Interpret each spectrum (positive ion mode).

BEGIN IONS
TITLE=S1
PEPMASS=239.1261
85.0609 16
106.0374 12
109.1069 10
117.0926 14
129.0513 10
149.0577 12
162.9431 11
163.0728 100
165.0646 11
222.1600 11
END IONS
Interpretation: The ion is C13H19O4+. This scan alone may not settle the call. Much of the strong signal is not assigned to this ion. tR 3.2 min.

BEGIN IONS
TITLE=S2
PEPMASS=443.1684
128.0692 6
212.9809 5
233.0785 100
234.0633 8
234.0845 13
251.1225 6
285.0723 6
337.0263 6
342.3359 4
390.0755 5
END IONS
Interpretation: Best ion formula, uncertain: C22H28NaO8+. This scan alone may not settle the call. tR 3.2 min.
Peaks:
285.0723 C14H14NaO5+

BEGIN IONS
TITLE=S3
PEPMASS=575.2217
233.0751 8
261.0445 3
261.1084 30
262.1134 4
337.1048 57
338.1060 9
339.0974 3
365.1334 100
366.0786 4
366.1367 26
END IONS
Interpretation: C31H36NaO9+; most likely C31H36O9 as [M+Na]+. No structure assigned. tR 3.2 min.
Peaks:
365.1334 C20H22NaO5+
261.1084 C13H18NaO4+

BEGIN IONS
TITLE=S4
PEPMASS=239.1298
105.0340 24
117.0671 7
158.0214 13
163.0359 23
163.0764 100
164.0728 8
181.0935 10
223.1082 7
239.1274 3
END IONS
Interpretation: C13H19O4+; most likely C13H18O4 as [M+H]+. No structure assigned. Class: Benzene and substituted derivatives. This scan alone may not settle the call. tR 3.2 min.
Candidates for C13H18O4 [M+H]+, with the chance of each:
1-(2-hydroxypropoxy)propan-2-yl benzoate, CC(O)COCC(C)OC(=O)c1ccccc1: 0.30
3-(3-hydroxypropoxy)propyl benzoate, O=C(OCCCOCCCO)c1ccccc1: 0.11
2-(2-hydroxypropoxy)propyl benzoate, CC(O)COC(C)COC(=O)c1ccccc1: 0.05
1-(1-hydroxypropan-2-yloxy)propan-2-yl benzoate, CC(CO)OCC(C)OC(=O)c1ccccc1: 0.05
2-(1-hydroxypropan-2-yloxy)propyl benzoate, CC(CO)OC(C)COC(=O)c1ccccc1: 0.03
none of these: 0.46
Peaks:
239.1274 C13H19O4+ precursor
163.0764 C10H11O2+
105.0340 C7H5O+

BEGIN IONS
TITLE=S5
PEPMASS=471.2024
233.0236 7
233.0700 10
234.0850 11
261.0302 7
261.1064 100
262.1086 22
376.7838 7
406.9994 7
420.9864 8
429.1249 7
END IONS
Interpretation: Best ion formula, uncertain: C24H32NaO8+. This scan alone may not settle the call. Much of the strong signal is not assigned to this ion. tR 3.3 min.

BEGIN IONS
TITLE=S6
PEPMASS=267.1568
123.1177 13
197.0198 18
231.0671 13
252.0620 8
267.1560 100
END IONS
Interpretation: Best ion formula, uncertain: C15H23O4+. This scan alone may not settle the call. tR 3.3 min.

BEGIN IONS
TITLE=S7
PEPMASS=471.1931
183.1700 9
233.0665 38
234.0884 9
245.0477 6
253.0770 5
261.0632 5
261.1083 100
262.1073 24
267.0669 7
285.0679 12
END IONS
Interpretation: Best ion formula, uncertain: C24H32NaO8+. This scan alone may not settle the call. tR 3.4 min.
Peaks:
261.1083 C13H18NaO4+
261.0632 C10H13O8+
233.0665 C9H13O7+

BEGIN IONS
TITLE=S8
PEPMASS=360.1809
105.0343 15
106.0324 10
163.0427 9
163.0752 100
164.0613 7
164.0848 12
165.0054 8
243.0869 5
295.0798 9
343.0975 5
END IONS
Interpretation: Likely Di(propylene glycol) dibenzoate, CC(COCC(C)OC(=O)c1ccccc1)OC(=O)c1ccccc1 or a close isomer (C20H22O5, [M+NH4]+). tR 3.4 min.
Candidates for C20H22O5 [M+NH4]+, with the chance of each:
Di(propylene glycol) dibenzoate, CC(COCC(C)OC(=O)c1ccccc1)OC(=O)c1ccccc1: 0.49
2-(2-benzoyloxypropoxy)propyl benzoate, CC(COC(=O)c1ccccc1)OCC(C)OC(=O)c1ccccc1: 0.21
2-(1-benzoyloxypropan-2-yloxy)propyl benzoate, CC(COC(=O)c1ccccc1)OC(C)COC(=O)c1ccccc1: 0.11
3-(3-benzoyloxypropoxy)propyl benzoate, O=C(OCCCOCCCOC(=O)c1ccccc1)c1ccccc1: 0.09
none of these: 0.10
Peaks:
163.0752 C10H11O2+
105.0343 C7H5O+

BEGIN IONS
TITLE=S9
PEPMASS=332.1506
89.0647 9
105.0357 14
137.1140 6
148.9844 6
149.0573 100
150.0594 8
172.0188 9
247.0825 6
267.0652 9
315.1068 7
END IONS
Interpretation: The ion is C18H22NO5+. This scan alone may not settle the call. Much of the strong signal is not assigned to this ion. tR 3.6 min.

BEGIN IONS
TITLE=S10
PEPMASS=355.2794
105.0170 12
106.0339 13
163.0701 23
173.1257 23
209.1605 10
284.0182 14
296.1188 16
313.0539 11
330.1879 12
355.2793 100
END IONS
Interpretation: Small ions: 105.0170 C3H5O4+. tR 3.6 min.

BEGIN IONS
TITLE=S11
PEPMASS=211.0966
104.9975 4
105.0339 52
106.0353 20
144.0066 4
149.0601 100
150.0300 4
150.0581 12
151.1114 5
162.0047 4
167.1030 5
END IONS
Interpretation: Likely 2-(2-Hydroxyethoxy)ethyl benzoate, O=C(OCCOCCO)c1ccccc1 (C11H14O4, [M+H]+). Class: Benzene and substituted derivatives. tR 3.7 min.
Candidates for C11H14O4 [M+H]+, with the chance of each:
2-(2-Hydroxyethoxy)ethyl benzoate, O=C(OCCOCCO)c1ccccc1: 0.75
none of these: 0.25
Peaks:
149.0601 C9H9O2+ (piece *CCOC(=O)c1ccccc1)
105.0339 C7H5O+ benzoyl

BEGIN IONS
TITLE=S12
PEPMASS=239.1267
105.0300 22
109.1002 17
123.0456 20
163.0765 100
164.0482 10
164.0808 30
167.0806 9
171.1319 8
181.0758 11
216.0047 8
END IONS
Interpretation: C13H19O4+; most likely C13H18O4 as [M+H]+. No structure assigned. Class: Benzene and substituted derivatives. This scan alone may not settle the call. tR 3.7 min.
Peaks:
163.0765 C10H11O2+
123.0456 C7H7O2+
109.1002 C8H13+

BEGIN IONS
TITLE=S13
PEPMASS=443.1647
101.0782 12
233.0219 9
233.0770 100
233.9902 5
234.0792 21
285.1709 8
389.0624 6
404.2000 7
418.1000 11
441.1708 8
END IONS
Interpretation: Best ion formula, uncertain: C22H28NaO8+. This scan alone may not settle the call. tR 3.8 min.
Peaks:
285.1709 C15H25O5+
233.0770 C11H14NaO4+

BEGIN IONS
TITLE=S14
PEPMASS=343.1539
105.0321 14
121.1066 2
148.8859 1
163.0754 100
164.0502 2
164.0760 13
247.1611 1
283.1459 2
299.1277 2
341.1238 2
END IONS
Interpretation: Tentatively Di(propylene glycol) dibenzoate, CC(COCC(C)OC(=O)c1ccccc1)OC(=O)c1ccccc1 (C20H22O5, [M+H]+). This scan alone may not settle the call. tR 3.8 min.
Candidates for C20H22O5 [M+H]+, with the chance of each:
Di(propylene glycol) dibenzoate, CC(COCC(C)OC(=O)c1ccccc1)OC(=O)c1ccccc1: 0.53
2-(2-benzoyloxypropoxy)propyl benzoate, CC(COC(=O)c1ccccc1)OCC(C)OC(=O)c1ccccc1: 0.05
3-(3-benzoyloxypropoxy)propyl benzoate, O=C(OCCCOCCCOC(=O)c1ccccc1)c1ccccc1: 0.05
none of these: 0.37
Peaks:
163.0754 C10H11O2+
105.0321 C7H5O+

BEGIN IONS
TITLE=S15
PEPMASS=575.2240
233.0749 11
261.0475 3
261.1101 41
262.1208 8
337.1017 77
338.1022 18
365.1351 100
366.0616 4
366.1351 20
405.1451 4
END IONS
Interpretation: C31H36NaO9+; most likely C31H36O9 as [M+Na]+. No structure assigned. tR 3.8 min.
Peaks:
337.1017 C18H18NaO5+

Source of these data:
Acquired on: maXis
Sample: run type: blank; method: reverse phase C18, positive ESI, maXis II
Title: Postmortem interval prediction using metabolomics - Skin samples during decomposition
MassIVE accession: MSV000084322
